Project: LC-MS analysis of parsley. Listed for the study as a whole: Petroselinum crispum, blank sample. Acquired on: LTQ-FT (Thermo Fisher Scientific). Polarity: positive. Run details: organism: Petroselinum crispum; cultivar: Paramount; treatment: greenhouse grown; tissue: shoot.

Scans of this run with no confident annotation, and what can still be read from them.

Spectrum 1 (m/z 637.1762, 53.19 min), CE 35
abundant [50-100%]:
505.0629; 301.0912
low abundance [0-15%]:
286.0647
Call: Tentative composition C29H33O16+. A better scan would help confirm this. Confidence 0.87.
Peak formulas, by exact mass: 505.0629 C22H17O14+ | 301.0912 C13H17O8+

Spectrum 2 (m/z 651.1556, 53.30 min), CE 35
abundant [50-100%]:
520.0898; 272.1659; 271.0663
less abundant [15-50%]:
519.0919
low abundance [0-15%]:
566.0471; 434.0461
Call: Composition C29H31O17+; not identified further. A better scan would help confirm this.

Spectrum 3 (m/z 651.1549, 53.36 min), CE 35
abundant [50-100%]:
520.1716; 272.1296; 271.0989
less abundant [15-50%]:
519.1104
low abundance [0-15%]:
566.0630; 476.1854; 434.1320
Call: Composition C29H31O17+; not identified further. A better scan would help confirm this. Much of the strong signal is not assigned to this ion.

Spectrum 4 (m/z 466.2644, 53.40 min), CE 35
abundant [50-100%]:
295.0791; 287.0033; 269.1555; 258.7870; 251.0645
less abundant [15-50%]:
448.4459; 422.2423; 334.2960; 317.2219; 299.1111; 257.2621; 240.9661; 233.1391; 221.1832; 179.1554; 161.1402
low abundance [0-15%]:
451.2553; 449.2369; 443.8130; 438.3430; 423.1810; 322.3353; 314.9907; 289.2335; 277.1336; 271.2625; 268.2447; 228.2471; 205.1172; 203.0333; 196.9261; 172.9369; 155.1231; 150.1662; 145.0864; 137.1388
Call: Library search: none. Formula: undetermined. Mass differences fit NH3 to 449.2369.

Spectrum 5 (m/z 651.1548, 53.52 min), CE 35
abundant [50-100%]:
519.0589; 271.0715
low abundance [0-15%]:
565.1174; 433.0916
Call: Composition C29H31O17+; not identified further. A better scan would help confirm this. Much of the strong signal is not assigned to this ion.

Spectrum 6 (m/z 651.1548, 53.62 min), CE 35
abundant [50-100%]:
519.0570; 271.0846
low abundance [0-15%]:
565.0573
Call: Composition C29H31O17+; not identified further. A better scan would help confirm this. Much of the strong signal is not assigned to this ion.

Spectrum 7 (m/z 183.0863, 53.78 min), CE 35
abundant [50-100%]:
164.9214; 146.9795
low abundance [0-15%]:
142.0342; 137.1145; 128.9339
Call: Tentative composition C6H15O6+. Much of the strong signal is not assigned to this ion.

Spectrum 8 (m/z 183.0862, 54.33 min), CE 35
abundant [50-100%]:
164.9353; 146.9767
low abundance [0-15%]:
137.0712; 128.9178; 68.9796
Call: Tentative composition C6H15O6+. Much of the strong signal is not assigned to this ion.

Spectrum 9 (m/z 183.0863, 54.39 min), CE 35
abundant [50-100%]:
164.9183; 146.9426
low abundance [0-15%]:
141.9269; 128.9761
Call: Reads as inorganic or metal-containing ion. A better scan would help confirm this. Confidence 0.78.

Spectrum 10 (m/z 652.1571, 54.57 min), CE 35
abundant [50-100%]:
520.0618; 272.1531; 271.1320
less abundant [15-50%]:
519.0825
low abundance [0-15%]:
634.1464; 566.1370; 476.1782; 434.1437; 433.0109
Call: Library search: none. Formula candidates: C32H31NO12P+ 0.90. The first would be C32H30NO12P as [M+H]+. Assuming C32H31NO12P+: peaks explained: 634.1464 C32H29NO11P+, 520.0618 C22H19NO12P+, 519.0825 C27H20O9P+, 434.1437 C21H24NO9+, 271.1320 C17H19O3+.

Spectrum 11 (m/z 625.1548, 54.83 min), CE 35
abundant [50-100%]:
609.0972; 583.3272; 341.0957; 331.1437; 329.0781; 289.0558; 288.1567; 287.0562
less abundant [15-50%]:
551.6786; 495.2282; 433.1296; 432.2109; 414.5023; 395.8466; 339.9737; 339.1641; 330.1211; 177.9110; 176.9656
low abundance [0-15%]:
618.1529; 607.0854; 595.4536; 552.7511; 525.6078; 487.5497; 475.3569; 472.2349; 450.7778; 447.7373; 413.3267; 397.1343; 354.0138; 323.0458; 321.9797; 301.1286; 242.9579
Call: Tentative composition C31H29O14+.

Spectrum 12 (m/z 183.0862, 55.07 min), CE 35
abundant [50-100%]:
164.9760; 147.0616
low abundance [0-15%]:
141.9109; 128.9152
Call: Tentative composition C6H15O6+. Much of the strong signal is not assigned to this ion.

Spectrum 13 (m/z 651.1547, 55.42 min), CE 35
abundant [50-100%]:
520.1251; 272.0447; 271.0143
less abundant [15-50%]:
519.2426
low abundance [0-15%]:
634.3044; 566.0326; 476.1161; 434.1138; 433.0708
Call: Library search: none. Formula candidates: C35H33FKN2O3S2+ 0.15.

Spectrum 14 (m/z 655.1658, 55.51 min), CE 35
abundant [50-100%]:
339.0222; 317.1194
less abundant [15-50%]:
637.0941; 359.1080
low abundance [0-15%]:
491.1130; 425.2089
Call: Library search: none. Formula candidates: C24H37N2O15P2+ 0.13.

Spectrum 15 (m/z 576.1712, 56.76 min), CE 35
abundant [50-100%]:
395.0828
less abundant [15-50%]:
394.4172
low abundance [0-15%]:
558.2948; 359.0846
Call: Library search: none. Formula candidates: C27H30NO13+ 0.81. The first would be C27H26O13 as [M+NH4]+.
